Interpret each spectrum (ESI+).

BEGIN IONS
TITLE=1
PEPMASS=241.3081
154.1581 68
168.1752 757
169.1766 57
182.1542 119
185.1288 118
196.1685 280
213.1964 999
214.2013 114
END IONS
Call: Formula: undetermined. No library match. Eluted at 6.8 min.

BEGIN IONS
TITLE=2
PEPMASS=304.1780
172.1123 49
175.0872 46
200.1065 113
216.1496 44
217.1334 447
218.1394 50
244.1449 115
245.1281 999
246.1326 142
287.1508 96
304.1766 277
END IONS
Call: [M+H]+ of C15H21N5O2; a weak lead is N=C(N)NCCCC1NC(=O)C(Cc2ccccc2)NC1=O or something close to it. Class: Carboxylic acids and derivatives. Estimated probability 0.68. Eluted at 2.3 min.
Candidates for C15H21N5O2 [M+H]+, with the chance of each: N=C(N)NCCCC1NC(=O)C(Cc2ccccc2)NC1=O 0.68 | other 0.32
Peak formulas, by exact mass: 172.1123 C12H14N+ (C3H8N4O2 lost) | 175.0872 C10H11N2O+ (C5H11N3O lost) | 200.1065 C13H14NO+ (C2H8N4O lost) | 216.1496 C13H18N3+ (C2H4N2O2 lost) | 217.1334 C13H17N2O+ (C2H5N3O lost) | 244.1449 C14H18N3O+ (CH4N2O lost) | 245.1281 C14H17N2O2+ (CH5N3 lost) | 287.1508 C15H19N4O2+ (NH3 lost) | 304.1766 C15H22N5O2+ precursor

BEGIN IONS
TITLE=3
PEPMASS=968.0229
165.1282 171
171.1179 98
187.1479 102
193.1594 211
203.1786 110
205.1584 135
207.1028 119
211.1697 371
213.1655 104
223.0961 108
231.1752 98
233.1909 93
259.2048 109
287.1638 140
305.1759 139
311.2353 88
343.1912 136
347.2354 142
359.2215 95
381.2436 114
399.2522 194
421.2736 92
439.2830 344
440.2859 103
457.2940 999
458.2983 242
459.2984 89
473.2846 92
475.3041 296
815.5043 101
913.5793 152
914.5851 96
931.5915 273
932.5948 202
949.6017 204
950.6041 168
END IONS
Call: By mass alone: 171.1179 C13H15+, 165.1282 C11H17O+. Formula: undetermined. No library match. Eluted at 10.7 min.

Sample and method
Organism: Sorangium cellulosum
Instrument: maXis 4G
This injection: medium: H medium; strain: So ceGT47; method: SPL-MS2; extract: culture extract
Study: Sorangium cellulosum So ce38 and So ceGT47, various media, auto-MS2 and SPL-MS2
